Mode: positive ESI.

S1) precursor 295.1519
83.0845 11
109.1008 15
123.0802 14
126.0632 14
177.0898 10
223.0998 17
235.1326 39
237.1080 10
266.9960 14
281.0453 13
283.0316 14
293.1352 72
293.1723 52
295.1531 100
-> Assigned ions: 235.1326 C14H19O3+, 109.1008 C8H13+. Best ion formula, uncertain: C14H24NaO5+. Retention time: 528 s.

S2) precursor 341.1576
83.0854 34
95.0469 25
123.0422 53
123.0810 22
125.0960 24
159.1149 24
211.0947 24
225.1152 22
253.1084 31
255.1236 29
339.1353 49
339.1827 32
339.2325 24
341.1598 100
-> By mass alone: 123.0810 C8H11O+, 83.0854 C6H11+. Retention time: 539 s.

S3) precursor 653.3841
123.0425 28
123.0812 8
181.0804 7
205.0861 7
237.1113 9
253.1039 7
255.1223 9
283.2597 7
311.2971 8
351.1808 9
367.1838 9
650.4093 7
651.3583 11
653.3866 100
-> By mass alone: 123.0812 C8H11O+. Retention time: 549 s.

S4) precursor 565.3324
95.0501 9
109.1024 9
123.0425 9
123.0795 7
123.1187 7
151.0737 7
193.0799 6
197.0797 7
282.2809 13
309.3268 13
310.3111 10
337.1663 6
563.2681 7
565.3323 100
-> By mass alone: 109.1024 C8H13+, 95.0501 C6H7O+. Retention time: 589 s.

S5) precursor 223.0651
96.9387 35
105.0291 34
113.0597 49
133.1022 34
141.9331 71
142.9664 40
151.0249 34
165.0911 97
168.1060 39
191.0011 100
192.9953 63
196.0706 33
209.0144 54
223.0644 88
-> Unassigned. Retention time: 540 s.

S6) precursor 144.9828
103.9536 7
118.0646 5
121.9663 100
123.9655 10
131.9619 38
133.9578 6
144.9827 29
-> Reads as inorganic or metal-containing ion. Retention time: 533 s.

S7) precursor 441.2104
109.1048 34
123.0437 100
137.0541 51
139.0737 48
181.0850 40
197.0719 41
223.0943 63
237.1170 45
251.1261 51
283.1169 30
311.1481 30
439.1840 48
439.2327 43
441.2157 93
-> Not annotated. Retention time: 548 s.

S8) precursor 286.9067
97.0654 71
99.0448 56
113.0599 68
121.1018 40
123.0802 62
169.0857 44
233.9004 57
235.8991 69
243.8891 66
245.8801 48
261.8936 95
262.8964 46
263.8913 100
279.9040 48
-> Unassigned. Retention time: 574 s.

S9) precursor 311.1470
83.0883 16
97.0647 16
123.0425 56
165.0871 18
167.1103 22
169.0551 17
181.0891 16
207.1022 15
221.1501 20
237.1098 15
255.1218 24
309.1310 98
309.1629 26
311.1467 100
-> Peaks explained: 207.1022 C12H15O3+, 123.0425 C5H8NaO2+, 97.0647 C6H9O+. Best ion formula, uncertain: C14H24NaO6+. Retention time: 550 s.

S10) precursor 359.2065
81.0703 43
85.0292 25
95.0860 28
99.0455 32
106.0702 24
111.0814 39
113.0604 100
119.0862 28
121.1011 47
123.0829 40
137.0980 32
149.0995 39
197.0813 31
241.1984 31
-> Main product ions: 121.1011 C9H13+, 113.0604 C6H9O2+, 111.0814 C7H11O+, 81.0703 C6H9+. Best ion formula, uncertain: C18H31O7+. Much of the strong signal is not assigned to this ion. Retention time: 569 s.

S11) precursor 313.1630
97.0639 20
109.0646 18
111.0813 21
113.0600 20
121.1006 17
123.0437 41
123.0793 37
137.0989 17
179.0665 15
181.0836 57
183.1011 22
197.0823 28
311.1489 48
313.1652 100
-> By mass alone: 111.0813 C7H11O+. Retention time: 558 s.

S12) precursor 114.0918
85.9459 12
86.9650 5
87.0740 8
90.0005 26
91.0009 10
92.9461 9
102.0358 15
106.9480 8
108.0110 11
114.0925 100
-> Best ion formula, uncertain: C6H12NO+. Retention time: 549 s.

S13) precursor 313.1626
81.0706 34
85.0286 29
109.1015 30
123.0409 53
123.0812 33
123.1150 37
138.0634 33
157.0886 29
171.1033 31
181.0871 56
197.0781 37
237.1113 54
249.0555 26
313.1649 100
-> Best ion formula, uncertain: C14H26NaO6+. The call may need more than this one scan. Much of the strong signal is not assigned to this ion. Retention time: 585 s.

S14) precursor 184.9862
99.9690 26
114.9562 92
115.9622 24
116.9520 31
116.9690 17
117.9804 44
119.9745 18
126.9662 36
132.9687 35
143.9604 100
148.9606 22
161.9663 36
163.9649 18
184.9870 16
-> Reads as inorganic or metal-containing ion. Retention time: 592 s.

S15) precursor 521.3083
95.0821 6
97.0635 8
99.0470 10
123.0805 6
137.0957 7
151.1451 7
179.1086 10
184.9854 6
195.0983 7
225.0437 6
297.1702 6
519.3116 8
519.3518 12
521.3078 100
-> Best ion formula, uncertain: C27H46NaO8+. A better scan would help confirm this. Retention time: 572 s.

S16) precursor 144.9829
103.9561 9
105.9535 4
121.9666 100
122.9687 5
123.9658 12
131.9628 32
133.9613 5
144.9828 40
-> Reads as inorganic or metal-containing ion. Retention time: 568 s.

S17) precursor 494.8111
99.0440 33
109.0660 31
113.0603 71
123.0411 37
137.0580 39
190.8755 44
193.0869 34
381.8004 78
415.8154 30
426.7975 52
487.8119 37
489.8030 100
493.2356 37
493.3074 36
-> By mass alone: 113.0603 C6H9O2+, 109.0660 C7H9O+. Retention time: 581 s.

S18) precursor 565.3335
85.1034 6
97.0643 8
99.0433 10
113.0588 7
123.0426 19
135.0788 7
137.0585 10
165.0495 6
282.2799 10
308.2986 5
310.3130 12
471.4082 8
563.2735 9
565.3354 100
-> No confident match or formula. Retention time: 558 s.

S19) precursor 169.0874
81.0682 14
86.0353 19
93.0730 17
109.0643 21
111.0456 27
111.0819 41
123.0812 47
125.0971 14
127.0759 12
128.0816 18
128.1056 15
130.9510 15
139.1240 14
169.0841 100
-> Mass differences fit C2H2O to 127.0759, CO2 to 125.0971, CH2O2 to 123.0812. By mass alone: 127.0759 C7H11O2+, 125.0971 C8H13O+, 123.0812 C8H11O+. Retention time: 546 s.

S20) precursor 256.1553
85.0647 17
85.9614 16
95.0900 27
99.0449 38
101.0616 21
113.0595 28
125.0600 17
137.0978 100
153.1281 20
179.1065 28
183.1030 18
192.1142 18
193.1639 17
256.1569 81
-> By mass alone: 153.1281 C10H17O+, 99.0449 C5H7O2+. Retention time: 570 s.

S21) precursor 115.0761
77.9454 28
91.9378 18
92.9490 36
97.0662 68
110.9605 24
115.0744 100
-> Mass differences fit H2O to 97.0662. Best ion formula, uncertain: C6H11O2+. Retention time: 588 s.

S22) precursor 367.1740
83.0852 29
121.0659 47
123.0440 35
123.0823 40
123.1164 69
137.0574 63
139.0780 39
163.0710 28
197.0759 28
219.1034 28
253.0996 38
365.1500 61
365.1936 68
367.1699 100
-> By mass alone: 123.1164 C9H15+, 121.0659 C8H9O+, 83.0852 C6H11+. Retention time: 564 s.

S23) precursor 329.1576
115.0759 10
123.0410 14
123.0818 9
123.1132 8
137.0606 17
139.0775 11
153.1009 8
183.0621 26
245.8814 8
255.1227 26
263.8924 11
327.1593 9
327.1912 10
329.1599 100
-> Best ion formula, uncertain: C14H26NaO7+. Another ion of the same compound would help confirm this. Retention time: 548 s.

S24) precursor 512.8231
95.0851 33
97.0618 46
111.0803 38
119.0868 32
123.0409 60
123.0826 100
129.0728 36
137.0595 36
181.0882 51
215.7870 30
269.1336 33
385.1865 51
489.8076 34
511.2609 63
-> By mass alone: 119.0868 C9H11+, 95.0851 C7H11+. Retention time: 591 s.

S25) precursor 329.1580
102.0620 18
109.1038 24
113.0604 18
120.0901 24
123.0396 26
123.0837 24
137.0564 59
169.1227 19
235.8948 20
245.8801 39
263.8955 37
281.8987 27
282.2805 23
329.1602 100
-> By mass alone: 113.0604 C6H9O2+. Retention time: 579 s.

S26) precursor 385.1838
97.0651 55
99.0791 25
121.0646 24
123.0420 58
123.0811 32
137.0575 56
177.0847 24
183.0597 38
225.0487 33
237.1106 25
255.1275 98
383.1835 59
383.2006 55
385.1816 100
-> By mass alone: 123.0811 C8H11O+. Retention time: 557 s.

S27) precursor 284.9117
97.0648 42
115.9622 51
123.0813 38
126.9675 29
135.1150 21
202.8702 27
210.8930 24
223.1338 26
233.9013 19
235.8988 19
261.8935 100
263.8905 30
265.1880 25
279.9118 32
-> Unknown. Retention time: 576 s.

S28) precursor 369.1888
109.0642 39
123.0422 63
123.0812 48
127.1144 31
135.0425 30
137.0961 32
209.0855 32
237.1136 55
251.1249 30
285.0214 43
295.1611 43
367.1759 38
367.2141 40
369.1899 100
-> By mass alone: 123.0812 C8H11O+. Retention time: 577 s.

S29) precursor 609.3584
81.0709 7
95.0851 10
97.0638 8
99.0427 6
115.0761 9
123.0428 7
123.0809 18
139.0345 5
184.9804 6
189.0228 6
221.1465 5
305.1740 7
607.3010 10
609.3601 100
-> By mass alone: 123.0809 C8H11O+, 115.0761 C6H11O2+, 95.0851 C7H11+, 81.0709 C6H9+. Retention time: 588 s.

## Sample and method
Source: Eggerthella lenta
Instrument: maXis
Preparation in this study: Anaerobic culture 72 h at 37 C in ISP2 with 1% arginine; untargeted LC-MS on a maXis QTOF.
Medium: ISP2 with 1% arginine
Method: maXis
Strain: Valencia
Time: 72 h
Setting: anaerobic, 37 C
Dataset: UCSF E lenta cultures of 30 isolates
Accession: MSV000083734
